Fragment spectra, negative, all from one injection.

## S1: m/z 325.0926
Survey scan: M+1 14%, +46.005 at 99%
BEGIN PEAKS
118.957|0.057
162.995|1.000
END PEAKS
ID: Tentative composition C15H17O8-. A better scan would help confirm this. Some main peaks are unassigned, so the spectrum may be mixed. RT 2146 s. CE 35.

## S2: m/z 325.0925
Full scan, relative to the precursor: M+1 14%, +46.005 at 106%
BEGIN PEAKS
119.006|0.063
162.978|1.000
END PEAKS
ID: Tentative composition C15H17O8-. A better scan would help confirm this. Some main peaks are unassigned, so the spectrum may be mixed. RT 2149 s. CE 35.

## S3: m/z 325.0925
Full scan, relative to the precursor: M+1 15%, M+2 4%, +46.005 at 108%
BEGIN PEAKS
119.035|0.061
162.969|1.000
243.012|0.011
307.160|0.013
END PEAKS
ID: Tentative composition C15H17O8-. A better scan would help confirm this. Some main peaks are unassigned, so the spectrum may be mixed. RT 2145 s. CE 35.

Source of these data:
Listed for the study as a whole: Petroselinum crispum, blank sample
Acquired on: LTQ-FT (Thermo Fisher Scientific)
Run details: cultivar: Paramount; tissue: root; treatment: cultivation shelf grown, 34S labeled; organism: Petroselinum crispum
Data set: LC-MS analysis of parsley
